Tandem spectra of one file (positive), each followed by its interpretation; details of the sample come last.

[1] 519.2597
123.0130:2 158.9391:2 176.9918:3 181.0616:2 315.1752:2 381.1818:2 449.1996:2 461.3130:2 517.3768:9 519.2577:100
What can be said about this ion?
Ion formula probably C27H34F3N4O3+. This scan alone may not settle the call. RT = 527 s

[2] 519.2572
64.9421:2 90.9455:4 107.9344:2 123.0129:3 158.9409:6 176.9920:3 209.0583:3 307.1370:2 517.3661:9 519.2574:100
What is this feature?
Ion formula probably C27H34F3N4O3+. This scan alone may not settle the call. RT = 540 s

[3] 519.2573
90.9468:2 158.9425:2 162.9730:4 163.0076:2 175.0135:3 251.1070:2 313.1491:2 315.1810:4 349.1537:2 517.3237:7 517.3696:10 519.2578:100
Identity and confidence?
Ion formula probably C27H34F3N4O3+. This scan alone may not settle the call. RT = 529 s

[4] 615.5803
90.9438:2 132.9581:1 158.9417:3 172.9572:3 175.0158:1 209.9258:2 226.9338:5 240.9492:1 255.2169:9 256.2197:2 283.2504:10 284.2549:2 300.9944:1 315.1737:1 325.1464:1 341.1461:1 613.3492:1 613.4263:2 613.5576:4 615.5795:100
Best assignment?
Likely inorganic or metal-containing ion. Confidence 0.80. RT = 535 s

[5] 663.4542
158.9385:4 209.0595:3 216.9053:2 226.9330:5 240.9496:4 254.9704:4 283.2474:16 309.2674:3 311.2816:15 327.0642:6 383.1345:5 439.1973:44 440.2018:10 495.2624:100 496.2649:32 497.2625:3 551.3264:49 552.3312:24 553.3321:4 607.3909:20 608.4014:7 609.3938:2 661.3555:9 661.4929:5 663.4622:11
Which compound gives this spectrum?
The ion is C42H64O4P+. This scan alone may not settle the call. RT = 510 s

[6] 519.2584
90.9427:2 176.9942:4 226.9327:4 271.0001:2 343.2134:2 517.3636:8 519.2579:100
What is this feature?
Ion formula probably C27H34F3N4O3+. RT = 545 s

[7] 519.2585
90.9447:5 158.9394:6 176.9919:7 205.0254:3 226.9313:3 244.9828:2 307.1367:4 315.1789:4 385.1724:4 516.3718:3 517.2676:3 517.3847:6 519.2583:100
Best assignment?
Ion formula probably C27H34F3N4O3+. This scan alone may not settle the call. RT = 539 s

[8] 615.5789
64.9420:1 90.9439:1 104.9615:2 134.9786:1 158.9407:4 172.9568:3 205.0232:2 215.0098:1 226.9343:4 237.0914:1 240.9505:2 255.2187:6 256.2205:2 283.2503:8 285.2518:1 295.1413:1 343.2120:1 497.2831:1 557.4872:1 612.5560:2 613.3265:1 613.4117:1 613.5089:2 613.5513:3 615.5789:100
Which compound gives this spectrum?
Ion formula probably C38H76N2NaO2+. This scan alone may not settle the call. RT = 537 s

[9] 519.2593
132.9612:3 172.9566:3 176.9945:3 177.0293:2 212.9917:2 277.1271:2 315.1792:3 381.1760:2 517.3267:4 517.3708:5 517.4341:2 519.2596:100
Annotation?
The ion is C27H34F3N4O3+. This scan alone may not settle the call. RT = 526 s

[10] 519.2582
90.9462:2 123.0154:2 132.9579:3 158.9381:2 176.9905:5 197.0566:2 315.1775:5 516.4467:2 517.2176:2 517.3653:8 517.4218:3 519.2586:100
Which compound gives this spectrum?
The ion is C27H34F3N4O3+. This scan alone may not settle the call. RT = 524 s

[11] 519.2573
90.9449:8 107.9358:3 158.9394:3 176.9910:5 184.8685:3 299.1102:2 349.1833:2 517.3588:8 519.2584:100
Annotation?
Ion formula probably C26H40NaO9+. This scan alone may not settle the call. RT = 544 s

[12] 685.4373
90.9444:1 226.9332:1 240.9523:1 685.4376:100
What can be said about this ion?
Ion formula probably C42H63NaO4P+. Another ion of the same compound would help confirm this. RT = 536 s

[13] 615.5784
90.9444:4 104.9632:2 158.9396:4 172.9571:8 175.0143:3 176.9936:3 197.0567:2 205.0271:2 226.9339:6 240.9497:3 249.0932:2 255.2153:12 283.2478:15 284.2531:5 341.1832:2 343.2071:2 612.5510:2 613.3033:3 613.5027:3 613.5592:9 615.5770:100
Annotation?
Likely inorganic or metal-containing ion. Confidence 0.80. RT = 530 s

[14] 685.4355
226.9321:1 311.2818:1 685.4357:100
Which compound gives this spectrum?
The ion is C42H63NaO4P+. Another ion of the same compound would help confirm this. RT = 533 s

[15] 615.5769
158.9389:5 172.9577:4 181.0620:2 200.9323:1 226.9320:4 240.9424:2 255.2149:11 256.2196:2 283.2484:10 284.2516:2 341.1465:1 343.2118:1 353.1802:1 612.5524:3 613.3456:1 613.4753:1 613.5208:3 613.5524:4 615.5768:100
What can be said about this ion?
Likely inorganic or metal-containing ion. Confidence 0.80. RT = 532 s

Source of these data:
Species named by the depositors: Skin microbe isolates
Instrument: impact HD
Sample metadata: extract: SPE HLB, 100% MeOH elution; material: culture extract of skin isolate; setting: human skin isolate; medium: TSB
Data set: Human Skin Microbiome Isolates
MassIVE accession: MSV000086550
